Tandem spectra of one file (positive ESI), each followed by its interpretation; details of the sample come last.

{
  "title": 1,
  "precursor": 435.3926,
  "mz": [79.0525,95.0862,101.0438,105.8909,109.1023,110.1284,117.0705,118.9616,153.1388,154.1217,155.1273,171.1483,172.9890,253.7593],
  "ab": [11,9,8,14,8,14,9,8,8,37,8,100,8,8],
  "ann": ["","C7H11+","","","","","C9H9+","","C9H17N2+","C9H16NO+","","C9H19N2O+","",""]
}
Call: The ion is C27H51N2O2+. This scan alone may not settle the call. (p = 0.97). Retention 22.9 min.

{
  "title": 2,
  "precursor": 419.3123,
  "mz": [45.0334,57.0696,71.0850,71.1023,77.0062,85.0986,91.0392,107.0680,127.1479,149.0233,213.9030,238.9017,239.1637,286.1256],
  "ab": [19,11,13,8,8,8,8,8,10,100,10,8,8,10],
  "ann": ["C2H5O+","C4H9+","C5H11+","","","","C3H7O3+","","C9H19+","C8H5O3+","","","C14H23O3+",""]
}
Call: C26H43O4+; most likely C26H42O4 as [M+H]+. No structure assigned. This scan alone may not settle the call. (p = 0.80). Retention 22.9 min.
Candidates for C26H42O4 [M+H]+, with the chance of each: Diisononyl phthalate, CC(C)CCCCCCOC(=O)c1ccccc1C(=O)OCCCCCCC(C)C (11%) | Octyl decyl phthalate, CCCCCCCCCCOC(=O)c1ccccc1C(=O)OCCCCCCCC (5%) | bis(6,6-dimethylheptyl) benzene-1,2-dicarboxylate, CC(C)(C)CCCCCOC(=O)c1ccccc1C(=O)OCCCCCC(C)(C)C (5%) | not listed (79%)

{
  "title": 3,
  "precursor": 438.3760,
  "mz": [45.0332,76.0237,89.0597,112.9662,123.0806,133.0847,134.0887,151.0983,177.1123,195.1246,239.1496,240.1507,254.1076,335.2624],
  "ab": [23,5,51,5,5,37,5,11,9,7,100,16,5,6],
  "ann": ["C2H5O+","","","","C8H11O+","","","C9H13NO+•","","","C10H23O6+","","",""]
}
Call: C23H52NO6+; most likely C23H48O6 as [M+NH4]+. No structure assigned. Class: Organooxygen compounds. (p = 0.85). Retention 23.0 min.
Candidates for C23H48O6 [M+NH4]+, with the chance of each: 2-[2-[2-[2-(2-tridecoxyethoxy)ethoxy]ethoxy]ethoxy]ethanol, CCCCCCCCCCCCCOCCOCCOCCOCCOCCO (13%) | CCCCCCCCCCCC(C)OCCOCCOCCOCCOCCO (in silico) (8%) | CCCCCCCC(CCCCC)OCCOCCOCCOCCOCCO (3%) | not listed (76%)

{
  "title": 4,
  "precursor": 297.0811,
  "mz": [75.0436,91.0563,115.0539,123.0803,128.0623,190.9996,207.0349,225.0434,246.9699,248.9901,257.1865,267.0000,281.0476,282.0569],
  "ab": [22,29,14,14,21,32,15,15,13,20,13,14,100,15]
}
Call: Best ion formula, uncertain: C12H13F3N2NaO2+. Some main peaks are unassigned, so the spectrum may be mixed. Retention 23.0 min.

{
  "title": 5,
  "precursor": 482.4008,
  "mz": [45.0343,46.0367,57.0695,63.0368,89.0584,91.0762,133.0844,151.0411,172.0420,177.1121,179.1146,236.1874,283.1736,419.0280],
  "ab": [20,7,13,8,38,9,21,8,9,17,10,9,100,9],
  "ann": ["C2H5O+","","C4H9+","","","C4H11O2+","","","","","","","C12H27O7+",""]
}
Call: C25H56NO7+; most likely C25H52O7 as [M+NH4]+. No structure assigned. This scan alone may not settle the call. (p = 0.80). Retention 23.1 min.
Candidates for C25H52O7 [M+NH4]+, with the chance of each: CCCCCCCCCCCCCOCCOCCOCCOCCOCCOCCO (9%) | CCCCCCCCCCCC(C)OCCOCCOCCOCCOCCOCCO (in silico) (5%) | not listed (86%)

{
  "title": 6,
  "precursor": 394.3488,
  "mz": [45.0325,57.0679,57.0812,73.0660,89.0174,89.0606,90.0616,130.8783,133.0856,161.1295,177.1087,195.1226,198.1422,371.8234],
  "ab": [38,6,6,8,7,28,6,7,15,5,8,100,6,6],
  "ann": ["C2H5O+","","","","","","","","","","","C8H19O5+","",""]
}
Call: C21H48NO5+; most likely C21H44O5 as [M+NH4]+. No structure assigned. Class: Organooxygen compounds. This scan alone may not settle the call. (p = 0.91). Retention 23.1 min.
Candidates for C21H44O5 [M+NH4]+, with the chance of each: 2-[2-[2-(2-tridecoxyethoxy)ethoxy]ethoxy]ethanol, CCCCCCCCCCCCCOCCOCCOCCOCCO (12%) | 2-[2-[2-(2-tridecan-7-yloxyethoxy)ethoxy]ethoxy]ethanol, CCCCCCC(CCCCCC)OCCOCCOCCOCCO (6%) | CCCCCCCCCCCC(C)OCCOCCOCCOCCO (in silico) (4%) | not listed (78%)

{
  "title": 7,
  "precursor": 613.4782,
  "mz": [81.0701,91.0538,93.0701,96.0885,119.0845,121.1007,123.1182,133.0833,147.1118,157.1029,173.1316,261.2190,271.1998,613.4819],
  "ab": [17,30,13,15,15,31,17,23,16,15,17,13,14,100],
  "ann": ["C6H9+","C7H7+","C7H9+","","C9H11+","C9H13+","","","","","C13H17+","C18H29O+","","C39H65O5+ precursor"]
}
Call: Best ion formula, uncertain: C39H65O5+. Retention 23.2 min.

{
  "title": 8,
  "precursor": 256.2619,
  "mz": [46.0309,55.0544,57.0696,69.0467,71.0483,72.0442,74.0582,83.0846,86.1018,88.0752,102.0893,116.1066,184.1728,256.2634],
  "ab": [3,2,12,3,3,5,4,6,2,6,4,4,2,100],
  "ann": ["","C4H7+","C4H9+","","C4H7O+","C3H6NO+","","C6H11+","","C4H10NO+","","C6H14NO+","","C16H34NO+ precursor"]
}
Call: C16H34NO+; most likely C16H33NO as [M+H]+. No structure assigned. (p = 0.77). Retention 23.3 min.
Candidates for C16H33NO [M+H]+, with the chance of each: Palmitamide, CCCCCCCCCCCCCCCC(N)=O (22%) | not listed (78%)

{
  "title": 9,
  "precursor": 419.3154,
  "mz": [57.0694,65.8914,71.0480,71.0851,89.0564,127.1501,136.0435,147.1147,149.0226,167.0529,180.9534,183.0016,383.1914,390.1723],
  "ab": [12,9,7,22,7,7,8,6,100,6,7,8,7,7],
  "ann": ["C4H9+","","C4H7O+","C5H11+","","","","","C8H5O3+","","","","",""]
}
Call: C26H43O4+; most likely C26H42O4 as [M+H]+. No structure assigned. Class: Benzene and substituted derivatives. (p = 0.82). Retention 23.9 min.
Candidates for C26H42O4 [M+H]+, with the chance of each: Diisononyl phthalate, CC(C)CCCCCCOC(=O)c1ccccc1C(=O)OCCCCCCC(C)C (13%) | bis(2,6-dimethylheptyl) benzene-1,2-dicarboxylate, CC(C)CCCC(C)COC(=O)c1ccccc1C(=O)OCC(C)CCCC(C)C (7%) | Octyl decyl phthalate, CCCCCCCCCCOC(=O)c1ccccc1C(=O)OCCCCCCCC (6%) | bis(4,6-dimethylheptyl) benzene-1,2-dicarboxylate, CC(C)CC(C)CCCOC(=O)c1ccccc1C(=O)OCCCC(C)CC(C)C (4%) | Bis(3,5,5-trimethylhexyl) phthalate, CC(CCOC(=O)c1ccccc1C(=O)OCCC(C)CC(C)(C)C)CC(C)(C)C (3%) | not listed (67%)

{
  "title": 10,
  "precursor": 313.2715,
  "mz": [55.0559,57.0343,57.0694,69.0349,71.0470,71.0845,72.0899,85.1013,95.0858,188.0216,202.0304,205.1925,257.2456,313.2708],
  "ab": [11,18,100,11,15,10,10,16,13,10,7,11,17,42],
  "ann": ["","C3H5O+","C4H9+","","","C5H11+","","C6H13+","C7H11+","","","","C16H33O2+","C19H37O3+ precursor"]
}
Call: The ion is C19H37O3+. (p = 0.96). Retention 23.9 min.

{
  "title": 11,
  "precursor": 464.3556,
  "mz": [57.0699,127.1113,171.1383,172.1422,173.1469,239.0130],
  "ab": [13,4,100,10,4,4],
  "ann": ["C4H9+","C8H15O+","C10H19O2+","","",""]
}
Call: Best ion formula, uncertain: C24H50NO7+. This scan alone may not settle the call. (p = 0.85). Retention 24.2 min.
Candidates for C24H46O7 [M+NH4]+, with the chance of each: Tetraethylene glycol di(2-ethylhexanoate), CCCCC(CC)C(=O)OCCOCCOCCOCCOC(=O)C(CC)CCCC (16%) | 2-[2-[2-(2-octanoyloxyethoxy)ethoxy]ethoxy]ethyl octanoate, CCCCCCCC(=O)OCCOCCOCCOCCOC(=O)CCCCCCC (3%) | not listed (81%)

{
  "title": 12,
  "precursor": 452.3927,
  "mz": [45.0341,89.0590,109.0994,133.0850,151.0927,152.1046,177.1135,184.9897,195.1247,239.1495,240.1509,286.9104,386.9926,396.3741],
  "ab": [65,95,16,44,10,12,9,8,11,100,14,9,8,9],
  "ann": ["C2H5O+","","","","","","","","","C10H23O6+","","","",""]
}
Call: Best ion formula, uncertain: C24H54NO6+. This scan alone may not settle the call. (p = 0.73). Retention 24.2 min.
Candidates for C24H50O6 [M+NH4]+, with the chance of each: CCCCCCCCCCCCCCOCCOCCOCCOCCOCCO (27%) | CCCCCCCOCCOCCOCCOCCOCCOCCCCCCC (6%) | not listed (67%)

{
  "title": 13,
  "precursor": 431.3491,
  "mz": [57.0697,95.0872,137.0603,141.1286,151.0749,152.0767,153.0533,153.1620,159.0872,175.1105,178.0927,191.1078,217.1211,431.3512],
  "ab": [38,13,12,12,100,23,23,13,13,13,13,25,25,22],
  "ann": ["C4H9+","","C8H9O2+","","C9H11O2+","","C8H9O3+","","","C12H15O+","","","C14H17O2+","C28H47O3+ precursor"]
}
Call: Best ion formula, uncertain: C28H47O3+. (p = 0.80). Retention 24.2 min.

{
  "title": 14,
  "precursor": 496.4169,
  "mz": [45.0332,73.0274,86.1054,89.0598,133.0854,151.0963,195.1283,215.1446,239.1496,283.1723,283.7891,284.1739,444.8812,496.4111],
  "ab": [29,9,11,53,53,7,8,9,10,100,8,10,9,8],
  "ann": ["C2H5O+","C3H5O2+","","","","C6H15O4+","","","C10H23O6+","C12H27O7+","","","",""]
}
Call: Best ion formula, uncertain: C26H58NO7+. (p = 0.67). Retention 24.3 min.
Candidates for C26H54O7 [M+NH4]+, with the chance of each: 3,6,9,12,15,18-Hexaoxadotriacontan-1-ol, CCCCCCCCCCCCCCOCCOCCOCCOCCOCCOCCO (17%) | CCCCCCCCCCCCC(C)OCCOCCOCCOCCOCCOCCO (in silico) (7%) | not listed (76%)

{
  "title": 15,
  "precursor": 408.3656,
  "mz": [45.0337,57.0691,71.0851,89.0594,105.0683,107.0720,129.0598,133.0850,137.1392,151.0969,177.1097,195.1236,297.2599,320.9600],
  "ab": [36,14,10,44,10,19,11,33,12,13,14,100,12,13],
  "ann": ["C2H5O+","C4H9+","C5H11+","","","","","","","C6H15O4+","","C8H19O5+","",""]
}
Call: [M+NH4]+ of C22H46O5; a weak lead is 2-[2-[2-(2-tetradecoxyethoxy)ethoxy]ethoxy]ethanol, CCCCCCCCCCCCCCOCCOCCOCCOCCO or something close to it. Class: Organooxygen compounds. This scan alone may not settle the call. (p = 0.58). Retention 24.3 min.
Candidates for C22H46O5 [M+NH4]+, with the chance of each: 2-[2-[2-(2-tetradecoxyethoxy)ethoxy]ethoxy]ethanol, CCCCCCCCCCCCCCOCCOCCOCCOCCO (58%) | not listed (42%)

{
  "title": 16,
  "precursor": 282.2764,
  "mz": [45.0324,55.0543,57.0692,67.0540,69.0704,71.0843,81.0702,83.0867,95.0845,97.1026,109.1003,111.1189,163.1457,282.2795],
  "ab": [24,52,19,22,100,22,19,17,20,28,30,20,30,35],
  "ann": ["C2H5O+","C4H7+","C4H9+","C5H7+","C5H9+","C5H11+","C6H9+","","C7H11+","","C8H13+","","","C18H36NO+ precursor"]
}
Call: Best ion formula, uncertain: C18H36NO+. (p = 0.53). Retention 24.3 min.

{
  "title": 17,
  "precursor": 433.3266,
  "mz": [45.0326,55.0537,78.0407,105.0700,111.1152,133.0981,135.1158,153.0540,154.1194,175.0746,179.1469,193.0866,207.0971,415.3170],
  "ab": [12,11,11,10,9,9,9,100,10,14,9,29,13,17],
  "ann": ["C2H5O+","C4H7+","","C8H9+","","","C10H15+","C8H9O3+","","C11H11O2+","","C11H13O3+","","C27H43O3+"]
}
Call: Best ion formula, uncertain: C27H45O4+. This scan alone may not settle the call. (p = 0.85). Retention 24.5 min.

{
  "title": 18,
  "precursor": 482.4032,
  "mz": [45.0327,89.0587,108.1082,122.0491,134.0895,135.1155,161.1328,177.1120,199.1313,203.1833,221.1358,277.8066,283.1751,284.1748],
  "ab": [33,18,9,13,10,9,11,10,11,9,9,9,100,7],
  "ann": ["C2H5O+","","","","","C10H15+","C12H17+","","C11H19O3+","","","","C12H27O7+",""]
}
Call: Best ion formula, uncertain: C25H56NO7+. The call may need more than this one scan. (p = 0.73). Retention 24.9 min.
Candidates for C25H52O7 [M+NH4]+, with the chance of each: CCCCCCCCCCCCCOCCOCCOCCOCCOCCOCCO (16%) | CCCCCCCCCCCC(C)OCCOCCOCCOCCOCCOCCO (in silico) (6%) | not listed (78%)

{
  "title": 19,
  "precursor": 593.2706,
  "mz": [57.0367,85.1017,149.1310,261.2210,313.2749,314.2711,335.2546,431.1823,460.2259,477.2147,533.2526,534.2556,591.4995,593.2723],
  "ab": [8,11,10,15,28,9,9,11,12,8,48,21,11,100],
  "ann": ["","C6H13+","C11H17+","","","","","C27H27O5+","C32H30NO2+","","C33H33N4O3+","","","C35H37N4O5+ precursor"]
}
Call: Best ion formula, uncertain: C35H37N4O5+. This scan alone may not settle the call. (p = 0.78). Retention 24.9 min.

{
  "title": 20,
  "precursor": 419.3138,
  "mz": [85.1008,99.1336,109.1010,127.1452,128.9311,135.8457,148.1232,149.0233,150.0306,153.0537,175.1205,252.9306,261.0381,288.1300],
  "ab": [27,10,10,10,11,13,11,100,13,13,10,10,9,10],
  "ann": ["C6H13+","","C8H13+","","","","C11H16+•","C8H5O3+","C8H6O3+•","C8H9O3+","","","",""]
}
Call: C26H43O4+; most likely C26H42O4 as [M+H]+. No structure assigned. Class: Benzene and substituted derivatives. (p = 0.82). Retention 24.9 min.
Candidates for C26H42O4 [M+H]+, with the chance of each: Diisononyl phthalate, CC(C)CCCCCCOC(=O)c1ccccc1C(=O)OCCCCCCC(C)C (13%) | Octyl decyl phthalate, CCCCCCCCCCOC(=O)c1ccccc1C(=O)OCCCCCCCC (4%) | not listed (83%)

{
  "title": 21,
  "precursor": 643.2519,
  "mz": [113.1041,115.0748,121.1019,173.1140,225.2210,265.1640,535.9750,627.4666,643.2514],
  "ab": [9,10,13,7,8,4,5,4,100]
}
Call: Best ion formula, uncertain: C36H36N4NaO6+. This ion alone may not settle the call. Retention 25.2 min.

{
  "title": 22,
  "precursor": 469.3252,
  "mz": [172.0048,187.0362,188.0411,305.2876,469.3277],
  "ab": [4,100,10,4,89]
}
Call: Best ion formula, uncertain: C30H45O4+. This scan alone may not settle the call. Some main peaks are unassigned, so the spectrum may be mixed. Retention 25.3 min.

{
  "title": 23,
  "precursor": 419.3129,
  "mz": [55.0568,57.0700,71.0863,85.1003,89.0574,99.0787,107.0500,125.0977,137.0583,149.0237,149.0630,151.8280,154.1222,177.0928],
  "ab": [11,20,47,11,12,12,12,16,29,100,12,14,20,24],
  "ann": ["","C4H9+","C5H11+","C6H13+","","","C7H7O+","","C8H9O2+","C8H5O3+","","","",""]
}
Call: Best ion formula, uncertain: C26H43O4+. Class: Benzene and substituted derivatives. (p = 0.66). Retention 25.5 min.

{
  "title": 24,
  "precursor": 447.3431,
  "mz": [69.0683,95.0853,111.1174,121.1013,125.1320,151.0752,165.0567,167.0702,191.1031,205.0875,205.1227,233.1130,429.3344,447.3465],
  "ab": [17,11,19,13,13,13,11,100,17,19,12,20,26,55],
  "ann": ["","C7H11+","C8H15+","C9H13+","C9H17+","C9H11O2+","","C9H11O3+","","","C13H17O2+","","C28H45O3+","C28H47O4+ precursor"]
}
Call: Best ion formula, uncertain: C28H47O4+. This scan alone may not settle the call. (p = 0.89). Retention 25.6 min.

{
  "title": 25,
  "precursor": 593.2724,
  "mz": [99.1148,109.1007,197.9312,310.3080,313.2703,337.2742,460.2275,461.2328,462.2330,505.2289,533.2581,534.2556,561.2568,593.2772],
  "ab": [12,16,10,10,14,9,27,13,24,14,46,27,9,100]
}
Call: Best ion formula, uncertain: C35H37N4O5+. This scan alone may not settle the call. Retention 25.6 min.

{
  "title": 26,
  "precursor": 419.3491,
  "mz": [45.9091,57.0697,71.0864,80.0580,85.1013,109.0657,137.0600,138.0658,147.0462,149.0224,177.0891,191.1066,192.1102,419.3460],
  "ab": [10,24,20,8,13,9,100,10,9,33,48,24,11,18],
  "ann": ["","C4H9+","C5H11+","","C6H13+","C7H9O+","C8H9O2+","","","","","C12H15O2+","",""]
}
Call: C27H47O3+; most likely C27H46O3 as [M+H]+. No structure assigned. (p = 0.84). Retention 25.6 min.
Candidates for C27H46O3 [M+H]+, with the chance of each: Cc1cc(O)cc2c1OC(C)(CCCC(C)CCCC(C)CCCC(C)CO)CC2 (10%) | not listed (90%)

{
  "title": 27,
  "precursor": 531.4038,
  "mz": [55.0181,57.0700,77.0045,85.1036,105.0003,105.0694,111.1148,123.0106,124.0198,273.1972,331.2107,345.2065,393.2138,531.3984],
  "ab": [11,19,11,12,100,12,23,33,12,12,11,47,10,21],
  "ann": ["C3H3O+","C4H9+","C2H5OS+","","C3H5O2S+","C8H9+","","C3H7O3S+","","","","C18H33O4S+","",""]
}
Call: [M+H]+ of C30H58O5S; a weak lead is CCCCCCCCCCCCOC(=O)CCSCCC(=O)OCCCCCCC(O)CCCCC or something close to it. Class: Carboxylic acids and derivatives. (p = 0.65). Retention 25.6 min.
Candidates for C30H58O5S [M+H]+, with the chance of each: Didodecyl 3,3'-sulphinylbispropionate, CCCCCCCCCCCCOC(=O)CC[S+]([O-])CCC(=O)OCCCCCCCCCCCC (30%) | CCCCCCCCCCCCOC(=O)CCSCCC(=O)OCCCCCCC(O)CCCCC (12%) | CCCCCCCCCCCCOC(=O)CCSCC(O)C(=O)OCCCCCCCCCCCC (9%) | not listed (49%)

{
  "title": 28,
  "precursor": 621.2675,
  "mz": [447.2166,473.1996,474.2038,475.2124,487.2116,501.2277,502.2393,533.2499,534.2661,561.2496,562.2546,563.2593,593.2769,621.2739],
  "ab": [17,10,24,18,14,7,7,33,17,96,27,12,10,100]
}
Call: Mass differences fit CO to 593.2769, C2H4O2 to 561.2496, C6H10O4 to 475.2124. Retention 25.7 min.

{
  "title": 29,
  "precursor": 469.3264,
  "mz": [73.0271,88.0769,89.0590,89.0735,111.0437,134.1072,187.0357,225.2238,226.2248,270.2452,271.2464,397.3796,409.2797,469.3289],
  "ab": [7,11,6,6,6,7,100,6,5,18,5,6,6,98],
  "ann": ["C3H5O2+","","","","C6H7O2+","","C9H8NaO3+","","","","","","","C28H46NaO4+ precursor"]
}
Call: Best ion formula, uncertain: C28H46NaO4+. This ion alone may not settle the call. (p = 0.89). Retention 25.7 min.

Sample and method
Organism: Nepenthes x ventrata
MS platform: Bruker Daltonics maXis series
Run details: material: leaf blade; method: diluted 1:10 injection, positive mode; time: 72 h; extract: polar (methanol buffer); treatment: untreated (no prey)
Project: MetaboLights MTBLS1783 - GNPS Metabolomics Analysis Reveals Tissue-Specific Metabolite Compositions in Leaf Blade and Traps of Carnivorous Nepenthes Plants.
Keywords: GNPS Metabolomics MetaboLights
Accession: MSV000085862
